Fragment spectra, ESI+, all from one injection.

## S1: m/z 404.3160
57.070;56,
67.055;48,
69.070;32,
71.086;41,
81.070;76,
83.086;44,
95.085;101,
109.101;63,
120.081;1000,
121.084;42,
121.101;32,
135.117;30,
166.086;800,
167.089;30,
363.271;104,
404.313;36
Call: [M+H]+ of C25H41NO3; probably Phe-C16:0, CCCCCCCCCCCCCCCC(=O)NC(Cc1ccccc1)C(=O)O or a near isomer. Estimated probability 0.80. Retention time: 491 s.
Peak formulas, by exact mass: 57.070: C4H9+; 67.055: C5H7+; 71.086: C5H11+; 81.070: C6H9+; 83.086: C6H11+; 95.085: C7H11+; 109.101: C8H13+; 120.081: C8H10N+; 166.086: C9H12NO2+; 404.313: C25H42NO3+ (precursor)
Ranked candidates for C25H41NO3 [M+H]+: Phe-C16:0, CCCCCCCCCCCCCCCC(=O)NC(Cc1ccccc1)C(=O)O 0.80; something else 0.20

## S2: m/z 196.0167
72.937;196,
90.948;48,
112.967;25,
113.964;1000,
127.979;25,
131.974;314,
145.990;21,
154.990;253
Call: Reads as inorganic or metal-containing ion. Estimated probability 0.80. Retention time: 491 s.

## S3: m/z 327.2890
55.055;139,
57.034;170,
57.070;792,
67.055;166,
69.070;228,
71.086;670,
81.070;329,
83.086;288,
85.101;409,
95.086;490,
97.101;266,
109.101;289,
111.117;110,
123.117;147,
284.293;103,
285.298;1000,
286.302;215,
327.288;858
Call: Ion formula C20H39O3+; adduct and structure open. A better scan would help confirm this. Estimated probability 0.95. Retention time: 491 s.
Peak formulas, by exact mass: 55.055: C4H7+; 57.034: C3H5O+; 57.070: C4H9+; 67.055: C5H7+; 69.070: C5H9+; 71.086: C5H11+; 81.070: C6H9+; 83.086: C6H11+; 85.101: C6H13+; 95.086: C7H11+; 97.101: C7H13+; 109.101: C8H13+; 111.117: C8H15+; 123.117: C9H15+; 327.288: C20H39O3+ (precursor)

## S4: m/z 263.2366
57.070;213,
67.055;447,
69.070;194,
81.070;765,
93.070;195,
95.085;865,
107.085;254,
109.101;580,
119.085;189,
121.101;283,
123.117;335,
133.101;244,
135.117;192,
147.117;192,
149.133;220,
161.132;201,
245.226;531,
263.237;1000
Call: Ion formula C18H31O+; adduct and structure open. Estimated probability 1.00. Retention time: 491 s.
Peak formulas, by exact mass: 57.070: C4H9+; 67.055: C5H7+; 69.070: C5H9+; 81.070: C6H9+; 93.070: C7H9+; 95.085: C7H11+; 107.085: C8H11+; 109.101: C8H13+; 119.085: C9H11+; 121.101: C9H13+; 123.117: C9H15+; 133.101: C10H13+; 135.117: C10H15+; 147.117: C11H15+; 149.133: C11H17+; 161.132: C12H17+; 245.226: C18H29+; 263.237: C18H31O+ (precursor)

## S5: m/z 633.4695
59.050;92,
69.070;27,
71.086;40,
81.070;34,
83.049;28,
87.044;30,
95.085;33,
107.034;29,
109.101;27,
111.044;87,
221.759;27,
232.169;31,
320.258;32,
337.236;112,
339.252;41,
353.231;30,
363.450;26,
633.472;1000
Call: Fragments with one fitting formula: 111.044 C6H7O2+, 109.101 C8H13+, 95.085 C7H11+, 87.044 C4H7O2+, 81.070 C6H9+, 71.086 C5H11+, 69.070 C5H9+, 59.050 C3H7O+. No confident formula. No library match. Retention time: 492 s.

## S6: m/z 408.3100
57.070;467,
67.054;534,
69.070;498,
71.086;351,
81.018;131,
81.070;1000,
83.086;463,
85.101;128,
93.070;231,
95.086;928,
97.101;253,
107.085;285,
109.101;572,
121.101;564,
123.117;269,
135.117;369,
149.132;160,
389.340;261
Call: Tentative composition C24H42NO4+. This spectrum alone may not be enough to confirm it. Estimated probability 0.65. Retention time: 492 s.
Peak formulas, by exact mass: 57.070: C4H9+; 67.054: C5H7+; 69.070: C5H9+; 71.086: C5H11+; 81.018: CH5O4+; 81.070: C6H9+; 83.086: C6H11+; 85.101: C6H13+; 93.070: C7H9+; 95.086: C7H11+; 97.101: C7H13+; 107.085: C8H11+; 109.101: C8H13+; 121.101: C9H13+; 123.117: C9H15+; 135.117: C10H15+; 149.132: C11H17+
Ranked candidates for C24H38O4 [M+NH4]+: 3a,7k-chenodeoxy-cholic-acid, CC(CCC(=O)O)C1CCC2C3C(=O)CC4CC(O)CCC4(C)C3CCC12C 0.23; Apocholic acid, CC(CCC(=O)O)C1CCC2=C3CCC4CC(O)CCC4(C)C3CC(O)C21C 0.12; CC(CCC(=O)O)C1CCC2C3CC(=O)C4CC(O)CCC4(C)C3CCC12C 0.07; something else 0.58

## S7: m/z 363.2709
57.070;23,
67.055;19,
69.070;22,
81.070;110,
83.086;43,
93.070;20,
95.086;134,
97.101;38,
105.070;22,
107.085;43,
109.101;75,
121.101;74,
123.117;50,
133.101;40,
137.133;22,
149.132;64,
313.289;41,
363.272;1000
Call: Fragments with one fitting formula: 149.132 C11H17+, 137.133 C10H17+, 133.101 C10H13+, 123.117 C9H15+, 121.101 C9H13+, 109.101 C8H13+, 107.085 C8H11+, 105.070 C8H9+, 97.101 C7H13+, 95.086 C7H11+, 93.070 C7H9+, 83.086 C6H11+, 81.070 C6H9+, 69.070 C5H9+, 67.055 C5H7+, 57.070 C4H9+. Candidate ion formulas, none certain: C23H39OS+ (score 0.42, explains 100%). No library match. Retention time: 492 s.

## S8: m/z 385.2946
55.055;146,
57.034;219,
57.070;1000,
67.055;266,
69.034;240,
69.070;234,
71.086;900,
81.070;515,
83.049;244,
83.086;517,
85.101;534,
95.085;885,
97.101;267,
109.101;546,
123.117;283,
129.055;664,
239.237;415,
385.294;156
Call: Ion formula C22H41O5+; adduct and structure open. Estimated probability 1.00. Retention time: 494 s.
Peak formulas, by exact mass: 55.055: C4H7+; 57.034: C3H5O+; 57.070: C4H9+; 67.055: C5H7+; 69.034: C4H5O+; 69.070: C5H9+; 71.086: C5H11+; 81.070: C6H9+; 83.049: C5H7O+; 83.086: C6H11+; 85.101: C6H13+; 95.085: C7H11+; 97.101: C7H13+; 109.101: C8H13+; 123.117: C9H15+; 129.055: C6H9O3+; 239.237: C16H31O+; 385.294: C22H41O5+ (precursor)
Ranked candidates for C22H42O6 [M+H-H2O]+: Span 40, CCCCCCCCCCCCCCCC(=O)OCC(O)C1OCC(O)C1O 0.30; something else 0.70

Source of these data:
Organism or sample type: Mus musculus
Acquired on: Q Exactive
Health: healthy
Treatment: control (no sleep deprivation)
Strain: C57BL/6N
Extract: methanol-water (4:1)
Method: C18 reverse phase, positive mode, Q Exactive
Material: serum
Title: ONR Primary - plasma
Keywords: sleep, GNPS, plasma, metabolomics
